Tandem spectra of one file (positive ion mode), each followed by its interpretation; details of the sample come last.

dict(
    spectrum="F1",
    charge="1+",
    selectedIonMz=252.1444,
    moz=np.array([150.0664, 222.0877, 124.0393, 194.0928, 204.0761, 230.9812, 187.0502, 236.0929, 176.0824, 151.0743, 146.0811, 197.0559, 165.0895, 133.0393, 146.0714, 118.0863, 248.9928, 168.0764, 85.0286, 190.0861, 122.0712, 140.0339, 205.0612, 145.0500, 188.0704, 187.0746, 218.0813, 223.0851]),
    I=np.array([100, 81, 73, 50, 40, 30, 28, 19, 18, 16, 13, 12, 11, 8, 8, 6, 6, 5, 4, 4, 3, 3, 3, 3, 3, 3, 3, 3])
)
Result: Ion formula C10H22NO6+; adduct and structure open. A better scan would help confirm this. Some main peaks are unassigned, so the spectrum may be mixed. Retention time: 36 s.

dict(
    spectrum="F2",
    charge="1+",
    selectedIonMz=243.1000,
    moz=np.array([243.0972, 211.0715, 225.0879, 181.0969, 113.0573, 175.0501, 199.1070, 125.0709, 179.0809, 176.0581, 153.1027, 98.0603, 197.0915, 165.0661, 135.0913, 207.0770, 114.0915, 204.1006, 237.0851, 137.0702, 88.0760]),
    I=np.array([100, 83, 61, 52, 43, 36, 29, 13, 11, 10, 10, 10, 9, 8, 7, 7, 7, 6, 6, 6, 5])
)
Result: Low-mass fragments fit 153.1027 C8H13N2O+, 135.0913 C8H11N2+, 114.0915 C6H12NO+, 98.0603 C5H8NO+, 88.0760 C4H10NO+. Retention time: 48 s.

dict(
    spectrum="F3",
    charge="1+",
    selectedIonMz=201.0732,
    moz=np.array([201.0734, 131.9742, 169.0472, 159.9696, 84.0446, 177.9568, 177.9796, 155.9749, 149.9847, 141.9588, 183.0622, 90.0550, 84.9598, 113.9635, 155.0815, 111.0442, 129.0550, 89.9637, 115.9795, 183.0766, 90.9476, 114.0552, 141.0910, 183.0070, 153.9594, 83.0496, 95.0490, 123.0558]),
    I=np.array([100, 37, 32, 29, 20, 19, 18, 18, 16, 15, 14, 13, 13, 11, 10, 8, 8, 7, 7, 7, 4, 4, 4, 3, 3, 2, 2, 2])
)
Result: Best ion formula, uncertain: C7H14NaO5+. The call may need more than this one scan. Some main peaks are unassigned, so the spectrum may be mixed. Retention time: 49 s.

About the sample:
Organism or sample type: Serratia plymuthica
MS platform: Q-Exactive
Preparation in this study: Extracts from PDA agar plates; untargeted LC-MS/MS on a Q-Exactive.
Treatment: monoculture
Medium: PDA agar
Data set: Fusarium - Serratia Interaction
